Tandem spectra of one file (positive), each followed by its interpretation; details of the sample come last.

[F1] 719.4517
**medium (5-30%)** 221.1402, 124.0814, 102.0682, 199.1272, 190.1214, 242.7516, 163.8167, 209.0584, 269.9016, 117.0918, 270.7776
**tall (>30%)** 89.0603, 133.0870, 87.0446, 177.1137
Fragments with one fitting formula: 89.0603 C4H9O2+, 87.0446 C4H7O2+. Often a marker: 89.0603 (polyethylene glycol unit); isomers are possible. The spectrum may be mixed. It comes off at 1.3 min. Collision energy 35.

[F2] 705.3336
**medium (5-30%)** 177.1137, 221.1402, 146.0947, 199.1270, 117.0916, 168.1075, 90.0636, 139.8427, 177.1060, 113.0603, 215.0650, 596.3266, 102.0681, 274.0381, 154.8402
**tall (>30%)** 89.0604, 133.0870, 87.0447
Fragments with one fitting formula: 117.0916 C6H13O2+, 113.0603 C6H9O2+, 89.0604 C4H9O2+, 87.0447 C4H7O2+. Often a marker: 89.0604 (polyethylene glycol unit); isomers are possible. It comes off at 1.3 min. Collision energy 35.

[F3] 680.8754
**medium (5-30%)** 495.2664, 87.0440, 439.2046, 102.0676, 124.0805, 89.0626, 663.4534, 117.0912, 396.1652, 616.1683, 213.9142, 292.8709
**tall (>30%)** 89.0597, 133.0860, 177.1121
Fragments with one fitting formula: 117.0912 C6H13O2+, 89.0597 C4H9O2+, 87.0440 C4H7O2+. Often a marker: 89.0597 (polyethylene glycol unit); isomers are possible. It comes off at 1.3 min. Collision energy 35.

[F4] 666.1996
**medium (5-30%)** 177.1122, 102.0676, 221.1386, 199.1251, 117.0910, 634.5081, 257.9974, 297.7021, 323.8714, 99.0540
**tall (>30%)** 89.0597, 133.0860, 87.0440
Fragments with one fitting formula: 117.0910 C6H13O2+, 89.0597 C4H9O2+, 87.0440 C4H7O2+. Often a marker: 89.0597 (polyethylene glycol unit); isomers are possible. It comes off at 1.3 min. Collision energy 35.

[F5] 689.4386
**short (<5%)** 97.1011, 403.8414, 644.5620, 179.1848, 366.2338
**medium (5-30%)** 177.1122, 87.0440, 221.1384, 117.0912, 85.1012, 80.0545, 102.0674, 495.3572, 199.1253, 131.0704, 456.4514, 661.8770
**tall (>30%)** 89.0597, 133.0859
Fragments with one fitting formula: 131.0704 C6H11O3+, 117.0912 C6H13O2+, 89.0597 C4H9O2+, 87.0440 C4H7O2+, 85.1012 C6H13+. Often a marker: 89.0597 (polyethylene glycol unit); isomers are possible. The spectrum may be mixed. It comes off at 1.3 min. Collision energy 35.

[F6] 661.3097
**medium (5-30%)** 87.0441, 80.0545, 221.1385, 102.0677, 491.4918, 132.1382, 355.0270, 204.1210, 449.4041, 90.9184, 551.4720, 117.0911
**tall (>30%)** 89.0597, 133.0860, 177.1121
Fragments with one fitting formula: 132.1382 C7H18NO+, 117.0911 C6H13O2+, 89.0597 C4H9O2+, 87.0441 C4H7O2+. Often a marker: 89.0597 (polyethylene glycol unit); isomers are possible. It comes off at 1.3 min. Collision energy 35.

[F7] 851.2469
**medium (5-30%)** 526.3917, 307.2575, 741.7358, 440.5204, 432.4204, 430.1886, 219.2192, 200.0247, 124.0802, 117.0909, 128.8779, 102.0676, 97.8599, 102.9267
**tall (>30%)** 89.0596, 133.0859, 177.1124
Fragments with one fitting formula: 117.0909 C6H13O2+, 89.0596 C4H9O2+. Often a marker: 89.0596 (polyethylene glycol unit); isomers are possible. The spectrum may be mixed. It comes off at 1.3 min. Collision energy 35.

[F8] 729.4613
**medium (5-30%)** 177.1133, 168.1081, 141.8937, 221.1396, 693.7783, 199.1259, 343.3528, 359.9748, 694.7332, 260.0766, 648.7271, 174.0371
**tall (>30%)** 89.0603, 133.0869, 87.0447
Fragments with one fitting formula: 89.0603 C4H9O2+, 87.0447 C4H7O2+. Often a marker: 89.0603 (polyethylene glycol unit); isomers are possible. The spectrum may be mixed. It comes off at 1.3 min. Collision energy 35.

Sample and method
Organism or sample type: Homo sapiens
MS platform: Obitrap ID-X Tribrid
Time: 2-10 days (fresh, pre-placement)
Material: tibial bone
Decomposition stage: Fresh
Clinical group: deceased body donor
Method: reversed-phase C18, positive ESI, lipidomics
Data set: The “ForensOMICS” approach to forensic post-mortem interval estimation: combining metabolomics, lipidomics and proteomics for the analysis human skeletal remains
